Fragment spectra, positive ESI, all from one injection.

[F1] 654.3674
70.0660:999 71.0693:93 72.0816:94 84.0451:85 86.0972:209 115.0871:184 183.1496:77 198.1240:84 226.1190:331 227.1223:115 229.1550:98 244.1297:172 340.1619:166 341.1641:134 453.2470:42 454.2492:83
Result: Fragments with one fitting formula: 115.0871 C5H11N2O+, 86.0972 C5H12N+, 84.0451 C4H6NO+. Possible markers: 86.0972 (leucine or isoleucine immonium). No confident formula. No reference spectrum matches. It comes off at 10.0 min.

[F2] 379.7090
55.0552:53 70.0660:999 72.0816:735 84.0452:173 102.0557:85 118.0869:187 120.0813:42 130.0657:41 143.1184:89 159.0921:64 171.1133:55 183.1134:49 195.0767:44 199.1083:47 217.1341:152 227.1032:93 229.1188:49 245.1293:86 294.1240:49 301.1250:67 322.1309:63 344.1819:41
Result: Fragments with one fitting formula: 171.1133 C8H15N2O2+, 159.0921 C10H11N2+, 143.1184 C7H15N2O+, 118.0869 C5H12NO2+, 102.0557 C4H8NO2+, 84.0452 C4H6NO+. Possible markers: 84.0452 (glutamate or glutamine fragment). No confident formula. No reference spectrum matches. It comes off at 8.4 min.

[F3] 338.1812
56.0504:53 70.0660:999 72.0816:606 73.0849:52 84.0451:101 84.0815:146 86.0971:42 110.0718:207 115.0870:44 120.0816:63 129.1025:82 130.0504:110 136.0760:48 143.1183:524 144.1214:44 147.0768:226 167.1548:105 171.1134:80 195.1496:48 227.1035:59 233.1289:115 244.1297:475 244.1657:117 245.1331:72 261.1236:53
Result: Fragments with one fitting formula: 171.1134 C8H15N2O2+, 167.1548 C10H19N2+, 147.0768 C5H11N2O3+, 143.1183 C7H15N2O+, 130.0504 C5H8NO3+, 129.1025 C6H13N2O+, 120.0816 C8H10N+, 110.0718 C5H8N3+, 84.0815 C5H10N+, 84.0451 C4H6NO+. Possible markers: 110.0718 (histidine immonium). No confident formula. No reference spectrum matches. It comes off at 6.8 min.

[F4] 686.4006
70.0660:549[C4H8N+] 72.0816:35[C4H10N+] 86.0971:27[C5H12N+] 110.0719:28[C5H8N3+] 112.0878:70[C5H10N3+] 120.0812:46[C8H10N+] 140.0821:24[C6H10N3O+] 155.0817:48[C7H11N2O2+] 157.1091:86[C6H13N4O+] 169.1089:150[C7H13N4O+] 183.1501:28[C10H19N2O+] 197.1040:159[C8H13N4O2+] 198.9515:23 214.1307:34[C8H16N5O2+] 217.1337:30[C13H17N2O+] 218.8234:24 229.1553:231[C11H21N2O3+] 263.1411:25 354.2073:27[C22H28NO3+] 413.2300:103 428.2156:36[C18H30N5O7+] 458.2549:27[C26H36NO6+] 551.7440:24 556.2899:28[C27H38N7O6+ (loss of C6H14N2O)] 573.3164:81[C27H41N8O6+ (loss of C6H11NO)] 616.8605:24 669.3734:104[C33H49N8O7+ (loss of NH3)] 686.4007:999[precursor]
Result: [M+H]+ of C33H51N9O7; a weak lead is CCC(C)C(NC(=O)C1CCCN1C(=O)C(Cc1ccccc1)NC(=O)C1CCCN1C(=O)CNC(=O)C(N)CCCNC(=N)N)C(=O)O or something close to it. It comes off at 9.2 min.
Structure candidates for C33H51N9O7 [M+H]+, most likely first: CCC(C)C(NC(=O)C1CCCN1C(=O)C(Cc1ccccc1)NC(=O)C1CCCN1C(=O)CNC(=O)C(N)CCCNC(=N)N)C(=O)O 0.65 | not listed 0.35

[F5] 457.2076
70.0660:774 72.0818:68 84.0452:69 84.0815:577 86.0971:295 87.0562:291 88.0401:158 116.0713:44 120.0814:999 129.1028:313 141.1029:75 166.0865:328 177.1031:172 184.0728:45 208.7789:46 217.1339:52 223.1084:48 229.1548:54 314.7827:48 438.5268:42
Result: Fragments with one fitting formula: 141.1029 C7H13N2O+, 129.1028 C6H13N2O+, 120.0814 C8H10N+, 88.0401 C3H6NO2+, 86.0971 C5H12N+, 84.0815 C5H10N+, 84.0452 C4H6NO+. Possible markers: 120.0814 (phenylalanine immonium), 84.0815 (lysine or pipecolate immonium). No confident formula. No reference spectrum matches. It comes off at 8.1 min.

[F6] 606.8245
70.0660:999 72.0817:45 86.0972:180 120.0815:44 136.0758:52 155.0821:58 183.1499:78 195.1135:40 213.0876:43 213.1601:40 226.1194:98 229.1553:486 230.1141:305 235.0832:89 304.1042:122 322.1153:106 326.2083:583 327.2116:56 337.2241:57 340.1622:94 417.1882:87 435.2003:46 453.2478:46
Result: Fragments with one fitting formula: 155.0821 C7H11N2O2+, 136.0758 C8H10NO+, 86.0972 C5H12N+. Possible markers: 86.0972 (leucine or isoleucine immonium). No confident formula. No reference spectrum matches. It comes off at 9.9 min.

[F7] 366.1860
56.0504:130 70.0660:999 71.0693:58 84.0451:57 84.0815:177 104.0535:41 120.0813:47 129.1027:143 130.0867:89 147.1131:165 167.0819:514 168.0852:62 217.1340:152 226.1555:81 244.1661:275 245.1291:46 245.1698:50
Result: Fragments with one fitting formula: 167.0819 C8H11N2O2+, 147.1131 C6H15N2O2+, 130.0867 C6H12NO2+, 129.1027 C6H13N2O+, 84.0815 C5H10N+, 84.0451 C4H6NO+. Possible markers: 84.0815 (lysine or pipecolate immonium). No confident formula. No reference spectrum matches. It comes off at 7.3 min.

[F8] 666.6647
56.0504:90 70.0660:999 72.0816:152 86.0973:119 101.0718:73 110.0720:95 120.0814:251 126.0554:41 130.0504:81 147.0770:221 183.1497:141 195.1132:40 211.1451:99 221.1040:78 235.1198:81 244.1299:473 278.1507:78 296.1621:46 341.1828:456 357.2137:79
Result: Fragments with one fitting formula: 147.0770 C5H11N2O3+, 130.0504 C5H8NO3+, 120.0814 C8H10N+, 110.0720 C5H8N3+, 101.0718 C4H9N2O+. Possible markers: 120.0814 (phenylalanine immonium). No confident formula. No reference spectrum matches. It comes off at 9.1 min.

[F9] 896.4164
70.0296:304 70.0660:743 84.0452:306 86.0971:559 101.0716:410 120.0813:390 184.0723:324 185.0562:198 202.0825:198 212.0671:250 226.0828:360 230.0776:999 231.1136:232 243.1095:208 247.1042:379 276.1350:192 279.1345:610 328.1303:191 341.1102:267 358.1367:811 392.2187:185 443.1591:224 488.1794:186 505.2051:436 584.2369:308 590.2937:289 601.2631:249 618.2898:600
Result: Fragments with one fitting formula: 120.0813 C8H10N+, 101.0716 C4H9N2O+, 86.0971 C5H12N+. Possible markers: 120.0813 (phenylalanine immonium). No confident formula. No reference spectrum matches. It comes off at 9.8 min.

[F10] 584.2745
67.9314:36 70.0660:389[C4H8N+] 72.0818:41[C4H10N+] 84.0814:48[C5H10N+] 86.0972:64[C5H12N+] 93.0274:36 110.0719:45[C5H8N3+] 129.1029:59[C6H13N2O+] 183.1496:37[C10H19N2O+] 254.0089:38 330.1097:62[C8H20N5O7S+] 331.6754:51 383.1383:44[C14H24N4NaO5S+] 427.1638:309[C16H28N4NaO6S+ (loss of C8H15NO2)] 471.1903:390[C18H32N4NaO7S+ (loss of C6H11NO)] 497.7581:38 540.2482:236[C22H39N5NaO7S+ (loss of C2H4O)] 545.6811:45 549.6039:37 584.2734:999[precursor]
Result: C24H43N5NaO8S+; most likely C24H43N5O8S as [M+Na]+. No structure assigned. A better scan would help confirm this. It comes off at 7.4 min.

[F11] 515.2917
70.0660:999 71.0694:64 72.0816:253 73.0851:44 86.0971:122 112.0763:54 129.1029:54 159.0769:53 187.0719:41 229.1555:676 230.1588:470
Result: Best ion formula, uncertain: C23H40N5O8+. What was isolated is the M+1 isotope of that ion. It comes off at 8.2 min.

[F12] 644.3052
70.0660:999[C4H8N+] 125.0714:668[C6H9N2O+] 130.0657:76[C9H8N+] 133.0610:144[C4H9N2O3+] 159.0921:372[C10H11N2+] 170.0604:41[C11H8NO+] 183.1500:77[C10H19N2O+] 228.1344:41[C10H18N3O3+] 244.0930:189[C9H14N3O5+] 256.1449:438[C15H18N3O+] 284.1399:353[C16H18N3O2+] 302.1136:124[C13H14N6O3+•] 399.1670:116 644.3036:151[precursor]
Result: C30H42N7O9+; most likely C30H41N7O9 as [M+H]+. No structure assigned. It comes off at 7.3 min.
Structure candidates for C30H41N7O9 [M+H]+, most likely first: CC(C)C(NC(=O)C(CCC(N)=O)NC(=O)C(CC(=O)O)NC(=O)C(Cc1c[nH]c2ccccc12)NC(=O)C1CCCN1)C(=O)O (in silico) 0.19 | not listed 0.81

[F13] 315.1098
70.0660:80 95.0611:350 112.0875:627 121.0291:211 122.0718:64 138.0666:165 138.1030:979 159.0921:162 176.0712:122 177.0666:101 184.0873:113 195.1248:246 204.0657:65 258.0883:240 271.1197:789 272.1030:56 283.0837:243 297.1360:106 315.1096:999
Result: Losses from the precursor: CH4O to 283.0837, CO2 to 271.1197. Tentative formulas, best first: C15H15N4O4+ (score 0.62, explains 90%). If right, neutral C15H14N4O4, [M+H]+. Under C15H15N4O4+: assigned ions: 283.0837 C14H11N4O3+, 271.1197 C14H15N4O2+, 258.0883 C13H12N3O3+, 204.0657 C11H10NO3+, 184.0873 C11H10N3+, 177.0666 C9H9N2O2+, 176.0712 C10H10NO2+, 159.0921 C10H11N2+, 138.0666 C6H8N3O+, 122.0718 C6H8N3+, 121.0291 C7H5O2+, 112.0875 C5H10N3+, 95.0611 C5H7N2+, 70.0660 C4H8N+. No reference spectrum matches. It comes off at 8.3 min.

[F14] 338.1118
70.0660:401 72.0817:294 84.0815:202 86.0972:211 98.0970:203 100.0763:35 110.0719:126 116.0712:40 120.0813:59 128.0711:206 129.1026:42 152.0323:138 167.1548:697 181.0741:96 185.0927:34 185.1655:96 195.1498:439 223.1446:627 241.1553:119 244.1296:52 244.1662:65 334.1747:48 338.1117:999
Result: Ion formula C16H17N3NaO4+; adduct and structure open. Another ion of the same compound would help confirm this. It comes off at 7.5 min.

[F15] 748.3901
70.0660:999[C4H8N+] 72.0816:340[C4H10N+] 73.0916:40 86.0972:67[C5H12N+] 99.0187:47[C3H3N2O2+] 129.1027:62[C6H13N2O+] 136.0761:608[C8H10NO+] 147.0443:63[C9H7O2+] 152.8595:44 169.1341:374[C9H17N2O+] 181.0979:266[C9H13N2O2+] 197.1290:332[C10H17N2O2+] 244.1662:64[C11H22N3O3+] 277.0565:53[C10H13O9+] 292.1290:86 321.9865:48 328.2247:313 421.1713:81[C18H29O11+] 582.6379:57 658.1884:60
Result: [M+H]+ of C35H53N7O11; a weak lead is CC(C)CC(NC(=O)C(NC(=O)C1CCCN1C(=O)C(CCC(=O)O)NC(=O)C(CCC(N)=O)NC(=O)C(N)Cc1ccc(O)cc1)C(C)C)C(=O)O or something close to it. It comes off at 8.3 min.
Structure candidates for C35H53N7O11 [M+H]+, most likely first: CC(C)CC(NC(=O)C(NC(=O)C1CCCN1C(=O)C(CCC(=O)O)NC(=O)C(CCC(N)=O)NC(=O)C(N)Cc1ccc(O)cc1)C(C)C)C(=O)O 0.52 | not listed 0.48

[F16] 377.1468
70.0660:847[C4H8N+] 71.0694:149 72.0816:112[C4H10N+] 86.0971:174[C5H12N+] 120.0814:104[C8H10N+] 214.0976:84[C12H12N3O+ (loss of C5H9NO5)] 218.1369:72 229.0978:83[C13H13N2O2+ (loss of C4H8N2O4)] 229.1555:268 230.1590:261 239.0821:86[C14H11N2O2+ (loss of C3H10N2O4)] 244.0963:190[C12H12N4O2+•] 244.1299:61 246.1324:80 257.1040:999[C13H13N4O2+ (loss of C4H8O4)] 264.1429:163 282.0881:268[C15H12N3O3+ (loss of C2H9NO3)] 300.0979:78 360.1197:408[C17H18N3O6+ (loss of NH3)] 377.1458:225[precursor]
Result: [M+H]+ of C17H20N4O6; a weak lead is Riboflavin, Cc1cc2nc3c(=O)[nH]c(=O)nc-3n(CC(O)C(O)C(O)CO)c2cc1C or something close to it. It comes off at 8.0 min.
Structure candidates for C17H20N4O6 [M+H]+, most likely first: Riboflavin, Cc1cc2nc3c(=O)[nH]c(=O)nc-3n(CC(O)C(O)C(O)CO)c2cc1C 0.46 | Cc1cc(CC(O)C(O)C(O)CO)c2nc3[nH]c(=O)[nH]c(=O)c3nc2c1C 0.04 | not listed 0.50

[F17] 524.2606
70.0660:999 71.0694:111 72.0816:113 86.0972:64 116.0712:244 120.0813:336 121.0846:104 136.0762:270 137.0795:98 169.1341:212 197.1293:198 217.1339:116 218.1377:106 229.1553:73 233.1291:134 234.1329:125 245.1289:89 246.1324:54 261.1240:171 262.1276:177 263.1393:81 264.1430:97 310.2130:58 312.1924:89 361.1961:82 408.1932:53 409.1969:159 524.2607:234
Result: Fragments with one fitting formula: 169.1341 C9H17N2O+, 136.0762 C8H10NO+, 120.0813 C8H10N+, 116.0712 C5H10NO2+, 86.0972 C5H12N+. Possible markers: 136.0762 (tyrosine immonium), 120.0813 (phenylalanine immonium). No confident formula. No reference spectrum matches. It comes off at 8.3 min.

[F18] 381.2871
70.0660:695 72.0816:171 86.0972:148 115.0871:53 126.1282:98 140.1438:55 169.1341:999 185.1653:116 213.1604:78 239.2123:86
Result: Fragments with one fitting formula: 169.1341 C9H17N2O+, 140.1438 C9H18N+, 126.1282 C8H16N+, 115.0871 C5H11N2O+, 86.0972 C5H12N+. No confident formula. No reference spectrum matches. It comes off at 7.4 min.

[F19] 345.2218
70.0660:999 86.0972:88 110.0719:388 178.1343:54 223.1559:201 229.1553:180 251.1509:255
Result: Fragments with one fitting formula: 110.0719 C5H8N3+, 86.0972 C5H12N+. Possible markers: 110.0719 (histidine immonium). No confident formula. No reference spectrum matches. It comes off at 9.3 min.

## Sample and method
Organism: Pseudomonas fluorescens
Acquired on: Q Exactive
Preparation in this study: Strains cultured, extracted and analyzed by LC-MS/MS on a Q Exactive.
Strain: FW300-N2E3
Study: Tiny Earth JGI strains Batch 1
